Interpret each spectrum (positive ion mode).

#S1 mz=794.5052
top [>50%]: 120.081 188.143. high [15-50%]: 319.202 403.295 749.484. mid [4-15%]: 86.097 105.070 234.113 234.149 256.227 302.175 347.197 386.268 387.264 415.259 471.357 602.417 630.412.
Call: C44H68N5O8+; most likely C44H64N4O8 as [M+NH4]+. No structure assigned. (p = 0.76). It comes off at 7.7 min.
Annotated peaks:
749.484 C43H65N4O7+ (loss of CH3NO)
630.412 C35H56N3O7+ (loss of C9H12N2O)
602.417 C34H56N3O6+ (loss of C10H12N2O2)
471.357 C29H47N2O3+
415.259 C24H35N2O4+
403.295 C24H39N2O3+
387.264 C23H35N2O3+
386.268 C24H36NO3+
347.197 C19H27N2O4+
319.202 C18H27N2O3+
302.175 C18H24NO3+
256.227 C15H30NO2+
234.149 C14H20NO2+
234.113 C13H16NO3+
188.143 C13H18N+
120.081 C8H10N+
105.070 C8H9+
86.097 C5H12N+

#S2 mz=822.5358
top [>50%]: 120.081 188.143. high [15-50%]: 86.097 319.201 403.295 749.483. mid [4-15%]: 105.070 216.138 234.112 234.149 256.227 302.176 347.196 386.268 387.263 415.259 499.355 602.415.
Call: By mass alone: 120.081 C8H10N+, 105.070 C8H9+, 86.097 C5H12N+. Possible markers: 120.081 (phenylalanine immonium), 86.097 (leucine or isoleucine immonium). No confident formula. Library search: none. It comes off at 7.8 min.

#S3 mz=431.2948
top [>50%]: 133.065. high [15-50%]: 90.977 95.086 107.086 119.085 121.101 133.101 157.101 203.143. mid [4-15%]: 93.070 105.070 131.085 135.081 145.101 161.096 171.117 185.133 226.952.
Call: C30H39O2+; most likely C30H38O2 as [M+H]+. No structure assigned. (p = 0.79). It comes off at 7.9 min.
Possible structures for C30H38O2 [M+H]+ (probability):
0.14 CC(C=O)=CC=CC(C)=CC=CC=C(C)C=CC=C(C)C=CC1=C(C)C(=O)CCC1(C)C (in silico)
0.86 none of these
Annotated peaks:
203.143 C14H19O+
185.133 C14H17+
171.117 C13H15+
161.096 C11H13O+
157.101 C12H13+
145.101 C11H13+
135.081 C9H11O+
133.101 C10H13+
133.065 C9H9O+
131.085 C10H11+
121.101 C9H13+
119.085 C9H11+
107.086 C8H11+
105.070 C8H9+
95.086 C7H11+
93.070 C7H9+

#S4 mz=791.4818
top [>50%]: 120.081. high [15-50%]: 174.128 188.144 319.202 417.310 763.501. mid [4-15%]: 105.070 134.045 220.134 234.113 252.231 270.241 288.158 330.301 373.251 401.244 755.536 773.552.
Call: By mass alone: 174.128 C12H16N+, 120.081 C8H10N+, 105.070 C8H9+. Possible markers: 120.081 (phenylalanine immonium). No confident formula. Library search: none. It comes off at 8.3 min.

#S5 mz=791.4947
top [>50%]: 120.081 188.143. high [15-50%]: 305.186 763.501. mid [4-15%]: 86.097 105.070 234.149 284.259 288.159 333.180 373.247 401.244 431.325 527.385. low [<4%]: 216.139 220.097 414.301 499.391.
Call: Tentative composition C45H67N4O8+. (p = 0.58). It comes off at 8.4 min.
Annotated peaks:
763.501 C44H67N4O7+ (loss of CO)
527.385 C32H51N2O4+
401.244 C23H33N2O4+
373.247 C22H33N2O3+
333.180 C18H25N2O4+
305.186 C17H25N2O3+
288.159 C17H22NO3+
284.259 C17H34NO2+
234.149 C14H20NO2+
188.143 C13H18N+
120.081 C8H10N+
105.070 C8H9+
86.097 C5H12N+

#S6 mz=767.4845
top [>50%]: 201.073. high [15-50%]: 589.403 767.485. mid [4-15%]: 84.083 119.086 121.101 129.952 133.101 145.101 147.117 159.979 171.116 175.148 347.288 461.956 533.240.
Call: C47H68NaO7+; most likely C47H68O7 as [M+Na]+. No structure assigned. Class: Prenol lipids. (p = 0.89). It comes off at 8.5 min.
Annotated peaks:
767.485 C47H68NaO7+ precursor
589.403 C40H54NaO2+ (loss of C7H14O5)
201.073 C7H14NaO5+
175.148 C13H19+
147.117 C11H15+
145.101 C11H13+
133.101 C10H13+
121.101 C9H13+
119.086 C9H11+

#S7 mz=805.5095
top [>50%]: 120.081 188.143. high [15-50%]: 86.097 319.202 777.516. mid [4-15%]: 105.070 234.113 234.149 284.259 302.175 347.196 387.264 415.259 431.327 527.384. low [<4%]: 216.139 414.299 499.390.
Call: Tentative composition C46H69N4O8+. (p = 0.64). It comes off at 8.6 min.
Annotated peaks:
777.516 C45H69N4O7+ (loss of CO)
527.384 C32H51N2O4+
431.327 C26H43N2O3+
415.259 C24H35N2O4+
387.264 C23H35N2O3+
347.196 C19H27N2O4+
319.202 C18H27N2O3+
302.175 C18H24NO3+
284.259 C17H34NO2+
234.149 C14H20NO2+
234.113 C13H16NO3+
188.143 C13H18N+
120.081 C8H10N+
105.070 C8H9+
86.097 C5H12N+

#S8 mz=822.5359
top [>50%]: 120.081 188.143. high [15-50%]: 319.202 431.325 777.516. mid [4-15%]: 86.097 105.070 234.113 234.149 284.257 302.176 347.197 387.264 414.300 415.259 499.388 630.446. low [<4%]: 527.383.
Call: Losses from the precursor: CH3NO to 777.516. By mass alone: 120.081 C8H10N+, 86.097 C5H12N+. Possible markers: 120.081 (phenylalanine immonium). No confident formula. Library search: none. It comes off at 8.6 min.

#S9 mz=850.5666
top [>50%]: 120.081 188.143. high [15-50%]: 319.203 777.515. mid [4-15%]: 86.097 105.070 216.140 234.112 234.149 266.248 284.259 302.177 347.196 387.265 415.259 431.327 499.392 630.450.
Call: By mass alone: 120.081 C8H10N+, 105.070 C8H9+, 86.097 C5H12N+. Possible markers: 120.081 (phenylalanine immonium). No confident formula. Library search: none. It comes off at 8.6 min.

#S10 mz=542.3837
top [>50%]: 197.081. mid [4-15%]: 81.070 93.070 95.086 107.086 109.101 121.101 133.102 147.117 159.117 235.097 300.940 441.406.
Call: C33H52NO5+; most likely C33H48O5 as [M+NH4]+. No structure assigned. (p = 0.70). It comes off at 8.7 min.
Annotated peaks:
235.097 C13H15O4+
197.081 C10H13O4+
159.117 C12H15+
147.117 C11H15+
133.102 C10H13+
121.101 C9H13+
109.101 C8H13+
107.086 C8H11+
95.086 C7H11+
93.070 C7H9+
81.070 C6H9+

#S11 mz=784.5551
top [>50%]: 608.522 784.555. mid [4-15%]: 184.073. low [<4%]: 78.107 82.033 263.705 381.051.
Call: Tentative composition C41H79NNaO11+. This ion alone may not settle the call. (p = 0.52). It comes off at 8.7 min.
Annotated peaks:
784.555 C41H79NNaO11+ precursor
608.522 C35H71NNaO5+ (loss of C6H8O6)

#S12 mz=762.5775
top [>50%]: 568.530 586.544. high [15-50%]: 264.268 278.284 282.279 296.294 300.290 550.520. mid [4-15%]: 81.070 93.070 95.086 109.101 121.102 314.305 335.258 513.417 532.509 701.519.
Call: Tentative composition C41H80NO11+. (p = 0.54). It comes off at 8.8 min.
Annotated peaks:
701.519 C39H73O10+ (loss of C2H7NO)
568.530 C35H70NO4+ (loss of C6H10O7)
550.520 C35H68NO3+
532.509 C35H66NO2+
513.417 C30H57O6+
335.258 C21H35O3+
314.305 C19H40NO2+
300.290 C18H38NO2+
296.294 C19H38NO+
282.279 C18H36NO+
278.284 C19H36N+
264.268 C18H34N+
121.102 C9H13+
109.101 C8H13+
95.086 C7H11+
93.070 C7H9+
81.070 C6H9+

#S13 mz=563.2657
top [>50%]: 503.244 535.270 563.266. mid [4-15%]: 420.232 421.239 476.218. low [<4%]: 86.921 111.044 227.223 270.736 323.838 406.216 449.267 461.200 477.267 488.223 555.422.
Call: Tentative composition C34H35N4O4+. Class: Tetrapyrroles and derivatives. (p = 0.82). It comes off at 8.9 min.
Possible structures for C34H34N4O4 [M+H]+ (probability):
0.20 C=CC1=C(C)c2cc3[nH]c(cc4nc(cc5[nH]c(cc1n2)c(C)c5CCC(=O)O)C(CCOC=O)=C4C)c(C)c3C=C
0.80 none of these
Annotated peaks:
563.266 C34H35N4O4+ precursor
535.270 C33H35N4O3+ (loss of CO)
503.244 C32H31N4O2+ (loss of C2H4O2)
420.232 C30H30NO+ (loss of C4H5N3O3)

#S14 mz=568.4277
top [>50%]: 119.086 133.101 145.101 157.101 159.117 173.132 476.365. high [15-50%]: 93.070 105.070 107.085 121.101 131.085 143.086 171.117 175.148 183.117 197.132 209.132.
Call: By mass alone: 173.132 C13H17+, 171.117 C13H15+, 159.117 C12H15+, 157.101 C12H13+, 145.101 C11H13+, 143.086 C11H11+, 133.101 C10H13+, 131.085 C10H11+, 121.101 C9H13+, 119.086 C9H11+, 107.085 C8H11+, 105.070 C8H9+, 93.070 C7H9+. Candidate ion formulas, none certain: C36H59NO2P+ (score 0.13, explains 100%). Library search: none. It comes off at 9.0 min.

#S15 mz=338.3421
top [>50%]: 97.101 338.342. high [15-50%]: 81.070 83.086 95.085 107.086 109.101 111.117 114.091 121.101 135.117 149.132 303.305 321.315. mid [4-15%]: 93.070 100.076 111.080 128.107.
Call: C22H44NO+; most likely C22H43NO as [M+H]+. No structure assigned. Class: Fatty Acyls. (p = 0.96). It comes off at 9.1 min.
Annotated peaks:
338.342 C22H44NO+ precursor
321.315 C22H41O+ (loss of NH3)
303.305 C22H39+ (loss of H2O + NH3)
149.132 C11H17+ (loss of C11H27NO)
135.117 C10H15+
128.107 C7H14NO+
121.101 C9H13+
114.091 C6H12NO+
111.117 C8H15+
111.080 C7H11O+
109.101 C8H13+
107.086 C8H11+
100.076 C5H10NO+
97.101 C7H13+
95.085 C7H11+
93.070 C7H9+
83.086 C6H11+
81.070 C6H9+

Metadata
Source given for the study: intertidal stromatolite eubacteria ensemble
MS platform: Q Exactive
Preparation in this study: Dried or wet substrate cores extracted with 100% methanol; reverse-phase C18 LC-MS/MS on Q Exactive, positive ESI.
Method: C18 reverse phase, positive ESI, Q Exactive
Material: stromatolite substrate core
Time: day 2
Core depth: middle
Setting: Inflow of pool
Extract: methanol (100%)
Title: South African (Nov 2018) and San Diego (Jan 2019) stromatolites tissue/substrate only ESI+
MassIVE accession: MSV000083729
